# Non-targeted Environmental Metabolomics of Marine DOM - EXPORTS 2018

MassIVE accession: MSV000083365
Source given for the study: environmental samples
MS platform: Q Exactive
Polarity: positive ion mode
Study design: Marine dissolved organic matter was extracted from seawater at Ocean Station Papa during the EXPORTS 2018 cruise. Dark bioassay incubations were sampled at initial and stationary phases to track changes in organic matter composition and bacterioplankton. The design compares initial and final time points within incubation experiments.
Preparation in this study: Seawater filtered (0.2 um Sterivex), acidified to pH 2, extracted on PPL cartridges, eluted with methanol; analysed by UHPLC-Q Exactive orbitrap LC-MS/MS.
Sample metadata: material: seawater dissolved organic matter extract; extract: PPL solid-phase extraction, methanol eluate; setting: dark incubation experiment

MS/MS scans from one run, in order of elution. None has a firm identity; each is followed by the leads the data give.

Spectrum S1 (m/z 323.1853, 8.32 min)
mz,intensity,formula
323.1840,999,C18H27O5+ precursor
305.1749,738,C18H25O4+ (loss of H2O)
287.1639,300,C18H23O3+ (loss of 2 H2O)
282.2045,387,
265.1046,491,
259.1695,330,C17H23O2+ (loss of CH2O2 + H2O)
245.1539,284,C16H21O2+ (loss of C2H6O3)
235.1305,341,
177.0903,281,C11H13O2+ (loss of C7H14O3)
123.0804,334,
119.0854,265,C9H11+
109.1013,269,C8H13+
109.0649,238,C7H9O+
107.0857,256,C8H11+
Annotation: C18H27O5+; most likely C18H26O5 as [M+H]+. No structure assigned.

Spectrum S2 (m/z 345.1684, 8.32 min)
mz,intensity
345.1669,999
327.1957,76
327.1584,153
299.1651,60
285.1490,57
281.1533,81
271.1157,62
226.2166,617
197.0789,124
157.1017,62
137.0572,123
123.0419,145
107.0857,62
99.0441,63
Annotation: Tentative composition C18H26NaO5+.

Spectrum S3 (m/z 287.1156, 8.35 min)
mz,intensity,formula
287.1170,999,C17H16N2NaO+ precursor
269.1537,106,
269.1177,70,
260.1046,640,C16H15NNaO+ (loss of HCN)
241.1594,100,
241.1218,53,
227.1429,95,
226.2165,59,
183.1163,55,C14H15+ (loss of C3HN2NaO)
171.1170,64,C13H15+ (loss of C4HN2NaO)
159.1169,56,
123.0805,57,
121.1012,53,C9H13+ (loss of C8H3N2NaO)
107.0854,69,C8H11+ (loss of C9H5N2NaO)
Annotation: C17H16N2NaO+; most likely C17H16N2O as [M+Na]+. No structure assigned. This ion alone may not settle the call.

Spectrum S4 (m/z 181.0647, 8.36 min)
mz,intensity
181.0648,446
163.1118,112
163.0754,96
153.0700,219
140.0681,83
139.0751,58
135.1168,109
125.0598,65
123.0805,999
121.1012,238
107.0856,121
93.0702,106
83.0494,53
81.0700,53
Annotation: Tentative composition C13H9O+. Some main peaks are unassigned, so the spectrum may be mixed.

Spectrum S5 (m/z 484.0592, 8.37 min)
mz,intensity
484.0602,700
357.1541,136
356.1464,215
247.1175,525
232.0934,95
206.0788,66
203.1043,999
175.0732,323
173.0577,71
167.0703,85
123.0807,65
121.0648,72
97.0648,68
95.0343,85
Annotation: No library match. Formula: undetermined. Small ions: 167.0703 C9H11O3+, 121.0648 C8H9O+, 97.0648 C6H9O+.

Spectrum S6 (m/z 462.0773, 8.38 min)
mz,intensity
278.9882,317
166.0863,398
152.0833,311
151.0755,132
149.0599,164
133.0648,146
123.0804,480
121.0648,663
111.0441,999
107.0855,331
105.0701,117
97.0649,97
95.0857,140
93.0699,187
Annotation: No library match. Formula: undetermined. Small ions: 166.0863 C9H12NO2+, 151.0755 C9H11O2+, 121.0648 C8H9O+, 111.0441 C6H7O2+, 107.0855 C8H11+, 105.0701 C8H9+, 97.0649 C6H9O+, 95.0857 C7H11+, 93.0699 C7H9+.

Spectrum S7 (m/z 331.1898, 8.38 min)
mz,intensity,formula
331.1886,999,C20H27O4+ precursor
313.1797,175,C20H25O3+ (loss of H2O)
313.1428,62,
295.1690,57,C20H23O2+ (loss of 2 H2O)
285.1852,65,C19H25O2+ (loss of CH2O2)
271.1691,49,C18H23O2+ (loss of C2H4O2)
267.1744,45,C19H23O+ (loss of CH2O2 + H2O)
229.1217,40,C15H17O2+ (loss of C5H10O2)
177.0889,51,
133.1011,41,C10H13+ (loss of C10H14O4)
123.0805,46,
109.1012,46,C8H13+
107.0856,41,C8H11+
95.0855,50,C7H11+
Annotation: Tentative composition C20H27O4+.

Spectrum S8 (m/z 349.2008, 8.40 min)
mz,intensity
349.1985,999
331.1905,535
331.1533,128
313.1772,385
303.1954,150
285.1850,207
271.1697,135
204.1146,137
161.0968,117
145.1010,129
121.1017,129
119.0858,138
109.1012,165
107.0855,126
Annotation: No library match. Formula: undetermined. Mass differences fit H2O to 331.1905, CH2O2 to 303.1954, CH2O2 + H2O to 285.1850. Small ions: 145.1010 C11H13+, 119.0858 C9H11+, 109.1012 C8H13+, 107.0855 C8H11+.

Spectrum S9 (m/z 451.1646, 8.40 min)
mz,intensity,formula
433.1524,335,
395.1021,490,C15H25O8P2+ (loss of C4H8)
387.1921,372,
377.0916,321,C15H23O7P2+ (loss of C4H10O)
339.0399,86,C11H17O8P2+ (loss of C8H16)
331.1305,999,
321.0289,91,C11H15O7P2+ (loss of C8H18O)
275.0671,173,
231.0777,74,C10H16O4P+
175.0155,428,C6H8O4P+
165.0312,271,C5H10O4P+
135.0206,72,C4H8O3P+
117.0099,165,
83.0493,208,C5H7O+
Annotation: Tentative composition C19H33O8P2+.

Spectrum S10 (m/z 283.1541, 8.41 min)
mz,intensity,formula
283.1554,348,C15H23O5+ precursor
266.2110,331,
265.1436,264,C15H21O4+ (loss of H2O)
247.1310,282,
237.1478,291,C14H21O3+ (loss of CH2O2)
225.1290,216,
219.1382,999,C14H19O2+ (loss of CH2O2 + H2O)
209.0789,214,
175.1479,260,C13H19+ (loss of C2H4O5)
173.1327,512,C13H17+ (loss of C2H6O5)
133.1010,306,C10H13+ (loss of C5H10O5)
123.0805,271,
121.1012,322,C9H13+ (loss of C6H10O5)
105.0699,220,C8H9+ (loss of C7H14O5)
Annotation: C15H23O5+; most likely C15H22O5 as [M+H]+. No structure assigned.

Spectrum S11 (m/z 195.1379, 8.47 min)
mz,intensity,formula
195.1382,297,C12H19O2+ precursor
177.1638,999,
149.1324,269,C11H17+ (loss of CH2O2)
137.0960,256,C9H13O+ (loss of C3H6O)
136.0475,165,
135.1168,367,C10H15+ (loss of C2H4O2)
121.1011,674,C9H13+ (loss of C3H6O2)
111.0803,206,C7H11O+ (loss of C5H8O)
109.1013,375,C8H13+ (loss of C4H6O2)
107.0855,391,C8H11+ (loss of C4H8O2)
95.0856,465,C7H11+ (loss of C5H8O2)
93.0700,241,C7H9+ (loss of C5H10O2)
89.0599,201,
81.0701,204,C6H9+ (loss of C6H10O2)
Annotation: C12H19O2+; most likely C12H18O2 as [M+H]+. No structure assigned.

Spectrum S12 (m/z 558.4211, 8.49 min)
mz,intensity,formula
291.2150,51,
233.1752,180,C12H25O4+
175.1329,483,C9H19O3+
161.0954,36,
131.0853,39,
121.1013,52,C9H13+
117.0910,999,C6H13O2+
115.0755,159,C6H11O2+
109.0648,55,C7H9O+
101.0960,45,C6H13O+
99.0807,76,C6H11O+
99.0442,40,C5H7O2+
97.0647,79,C6H9O+
95.0494,36,
Annotation: Tentatively PPG (9), CC(O)COC(C)COC(C)COC(C)COC(C)COC(C)COC(C)COC(C)COC(C)CO (C27H56O10, [M+NH4]+). Class: Organooxygen compounds.
Candidates for C27H56O10 [M+NH4]+, with the chance of each: PPG (9), CC(O)COC(C)COC(C)COC(C)COC(C)COC(C)COC(C)COC(C)COC(C)CO: 0.65 | something else: 0.35

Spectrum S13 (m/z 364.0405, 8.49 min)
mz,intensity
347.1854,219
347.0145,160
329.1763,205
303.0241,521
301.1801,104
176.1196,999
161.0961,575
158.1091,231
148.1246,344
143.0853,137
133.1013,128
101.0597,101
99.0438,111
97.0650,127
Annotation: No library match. Formula: undetermined. Mass differences fit NH3 to 347.0145. Small ions: 143.0853 C11H11+, 133.1013 C10H13+, 101.0597 C5H9O2+, 99.0438 C5H7O2+, 97.0650 C6H9O+.

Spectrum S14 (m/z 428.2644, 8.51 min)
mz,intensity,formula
214.1438,130,C11H20NO3+
197.1170,578,C11H17O3+
165.0910,999,C10H13O2+
157.0859,179,C8H13O3+
139.1116,112,C9H15O+
137.0958,133,C9H13O+
125.0599,139,C7H9O2+
123.0804,198,
121.1009,119,C9H13+
109.0650,204,C7H9O+
97.0648,111,C6H9O+
95.0858,175,C7H11+
95.0492,252,C6H7O+
83.0493,228,C5H7O+
Annotation: C22H38NO7+; most likely C22H37NO7 as [M+H]+. No structure assigned.

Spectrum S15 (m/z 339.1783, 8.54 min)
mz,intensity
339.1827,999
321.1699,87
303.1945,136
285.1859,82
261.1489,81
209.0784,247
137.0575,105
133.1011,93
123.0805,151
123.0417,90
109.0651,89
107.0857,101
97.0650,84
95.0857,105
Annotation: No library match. Formula: undetermined. Small ions: 133.1011 C10H13+, 109.0651 C7H9O+, 107.0857 C8H11+, 97.0650 C6H9O+, 95.0857 C7H11+.
